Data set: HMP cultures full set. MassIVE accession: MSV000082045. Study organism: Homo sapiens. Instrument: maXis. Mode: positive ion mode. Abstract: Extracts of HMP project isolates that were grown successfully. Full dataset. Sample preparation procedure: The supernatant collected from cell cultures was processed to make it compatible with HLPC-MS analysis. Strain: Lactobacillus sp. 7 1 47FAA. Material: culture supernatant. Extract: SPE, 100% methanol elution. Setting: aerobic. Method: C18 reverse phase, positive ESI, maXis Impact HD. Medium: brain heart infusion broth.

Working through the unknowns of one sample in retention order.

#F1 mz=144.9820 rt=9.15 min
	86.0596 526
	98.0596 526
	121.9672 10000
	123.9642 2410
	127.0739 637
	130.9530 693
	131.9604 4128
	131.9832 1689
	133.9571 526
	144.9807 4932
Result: Reads as inorganic or metal-containing ion.

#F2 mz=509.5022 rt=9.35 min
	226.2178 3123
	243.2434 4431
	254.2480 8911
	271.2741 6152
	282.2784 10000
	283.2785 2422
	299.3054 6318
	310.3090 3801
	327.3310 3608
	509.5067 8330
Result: Likely formula C32H64N2O2 ([M+H]+, ion C32H65N2O2+). Likely class: Fatty Acyls. This scan alone may not settle the call.
Peaks:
  509.5067 = precursor
  310.3090 = C20H40NO+ (loss of C12H25NO)
  299.3054 = C18H39N2O+
  282.2784 = C18H36NO+
  271.2741 = C16H35N2O+
  254.2480 = C16H32NO+
  243.2434 = C14H31N2O+
Structure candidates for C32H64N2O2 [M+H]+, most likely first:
  N-[2-(tetradecanoylamino)ethyl]hexadecanamide, CCCCCCCCCCCCCCCC(=O)NCCNC(=O)CCCCCCCCCCCCC, p=0.45
  none of these, p=0.55

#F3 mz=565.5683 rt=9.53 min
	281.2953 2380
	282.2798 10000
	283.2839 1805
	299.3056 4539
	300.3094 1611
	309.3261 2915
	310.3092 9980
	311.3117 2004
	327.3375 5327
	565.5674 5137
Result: [M+H]+ of C36H72N2O2; probably N-[2-(hexadecanoylamino)ethyl]octadecanamide, CCCCCCCCCCCCCCCCCC(=O)NCCNC(=O)CCCCCCCCCCCCCCC or a near isomer.
Peaks:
  565.5674 = precursor
  327.3375 = C20H43N2O+
  310.3092 = C20H40NO+
  309.3261 = C20H41N2+
  299.3056 = C18H39N2O+
  282.2798 = C18H36NO+
  281.2953 = C18H37N2+
Structure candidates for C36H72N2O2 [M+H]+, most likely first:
  N-[2-(hexadecanoylamino)ethyl]octadecanamide, CCCCCCCCCCCCCCCCCC(=O)NCCNC(=O)CCCCCCCCCCCCCCC, p=0.72
  none of these, p=0.28

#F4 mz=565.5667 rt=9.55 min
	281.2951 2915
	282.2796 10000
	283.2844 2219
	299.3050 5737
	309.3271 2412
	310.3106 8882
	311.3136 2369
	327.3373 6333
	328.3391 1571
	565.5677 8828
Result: [M+H]+ of C36H72N2O2; probably N-[2-(hexadecanoylamino)ethyl]octadecanamide, CCCCCCCCCCCCCCCCCC(=O)NCCNC(=O)CCCCCCCCCCCCCCC or a near isomer. Likely class: Fatty Acyls.
Peaks:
  565.5677 = precursor
  327.3373 = C20H43N2O+
  310.3106 = C20H40NO+
  309.3271 = C20H41N2+
  299.3050 = C18H39N2O+
  282.2796 = C18H36NO+
  281.2951 = C18H37N2+
Structure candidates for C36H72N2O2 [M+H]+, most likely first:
  N-[2-(hexadecanoylamino)ethyl]octadecanamide, CCCCCCCCCCCCCCCCCC(=O)NCCNC(=O)CCCCCCCCCCCCCCC, p=0.73
  none of these, p=0.27

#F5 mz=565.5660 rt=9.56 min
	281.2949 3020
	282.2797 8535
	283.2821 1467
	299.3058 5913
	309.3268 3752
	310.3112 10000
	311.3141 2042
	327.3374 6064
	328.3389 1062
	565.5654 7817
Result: [M+H]+ of C36H72N2O2; probably N-[2-(hexadecanoylamino)ethyl]octadecanamide, CCCCCCCCCCCCCCCCCC(=O)NCCNC(=O)CCCCCCCCCCCCCCC or a near isomer. Likely class: Fatty Acyls.
Peaks:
  565.5654 = precursor
  327.3374 = C20H43N2O+
  310.3112 = C20H40NO+
  309.3268 = C20H41N2+
  299.3058 = C18H39N2O+
  282.2797 = C18H36NO+
  281.2949 = C18H37N2+
Structure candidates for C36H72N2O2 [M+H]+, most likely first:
  N-[2-(hexadecanoylamino)ethyl]octadecanamide, CCCCCCCCCCCCCCCCCC(=O)NCCNC(=O)CCCCCCCCCCCCCCC, p=0.73
  none of these, p=0.27

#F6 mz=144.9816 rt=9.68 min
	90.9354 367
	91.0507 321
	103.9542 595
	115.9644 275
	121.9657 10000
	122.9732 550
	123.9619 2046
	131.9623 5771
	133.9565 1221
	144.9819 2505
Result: Reads as inorganic or metal-containing ion.

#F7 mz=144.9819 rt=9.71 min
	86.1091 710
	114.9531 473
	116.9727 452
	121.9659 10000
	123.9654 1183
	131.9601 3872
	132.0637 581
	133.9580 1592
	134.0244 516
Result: Reads as inorganic or metal-containing ion.

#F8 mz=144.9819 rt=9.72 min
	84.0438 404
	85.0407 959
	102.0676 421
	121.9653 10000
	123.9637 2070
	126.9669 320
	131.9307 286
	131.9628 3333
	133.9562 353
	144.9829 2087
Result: Reads as inorganic or metal-containing ion.

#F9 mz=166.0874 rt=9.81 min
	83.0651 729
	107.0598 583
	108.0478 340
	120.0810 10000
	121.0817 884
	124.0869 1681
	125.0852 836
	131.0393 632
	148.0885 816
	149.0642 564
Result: Likely Phenylalanine, NC(Cc1ccccc1)C(=O)O (C9H11NO2, [M+H]+). This scan alone may not settle the call.
Structure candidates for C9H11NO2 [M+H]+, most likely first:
  Phenylalanine, NC(Cc1ccccc1)C(=O)O, p=0.75
  none of these, p=0.25

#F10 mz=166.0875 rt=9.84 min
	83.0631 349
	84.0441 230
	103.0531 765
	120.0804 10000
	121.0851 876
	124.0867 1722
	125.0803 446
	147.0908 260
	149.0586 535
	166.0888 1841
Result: Tentatively Phenylalanine, NC(Cc1ccccc1)C(=O)O (C9H11NO2, [M+H]+). This scan alone may not settle the call.
Peaks:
  149.0586 = C9H9O2+ (loss of NH3)
  103.0531 = C8H7+ (loss of CH5NO2)
Structure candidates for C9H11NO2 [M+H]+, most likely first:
  Phenylalanine, NC(Cc1ccccc1)C(=O)O, p=0.67
  none of these, p=0.33

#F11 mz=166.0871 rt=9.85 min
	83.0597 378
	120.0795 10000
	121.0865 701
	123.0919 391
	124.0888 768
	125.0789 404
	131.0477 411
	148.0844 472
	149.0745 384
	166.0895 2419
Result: Likely Phenylalanine, NC(Cc1ccccc1)C(=O)O (C9H11NO2, [M+H]+). Likely class: Carboxylic acids and derivatives.
Peaks:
  131.0477 = C9H7O+ (loss of H2O + NH3)
Structure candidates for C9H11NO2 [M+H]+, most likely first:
  Phenylalanine, NC(Cc1ccccc1)C(=O)O, p=0.88
  none of these, p=0.12

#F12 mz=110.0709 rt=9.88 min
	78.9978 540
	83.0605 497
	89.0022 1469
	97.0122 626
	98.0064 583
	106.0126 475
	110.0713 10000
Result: Ion formula C5H8N3+; adduct and structure open. This scan alone may not settle the call.

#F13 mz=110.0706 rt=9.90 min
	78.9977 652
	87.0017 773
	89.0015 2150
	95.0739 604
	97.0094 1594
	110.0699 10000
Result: Ion formula probably C5H8N3+.

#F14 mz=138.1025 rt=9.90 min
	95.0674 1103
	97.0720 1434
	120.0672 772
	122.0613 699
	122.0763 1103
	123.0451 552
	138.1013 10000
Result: Ion formula probably C7H12N3+.

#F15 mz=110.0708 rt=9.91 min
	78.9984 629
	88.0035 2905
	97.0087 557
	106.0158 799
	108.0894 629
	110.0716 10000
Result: Ion formula probably C5H8N3+.
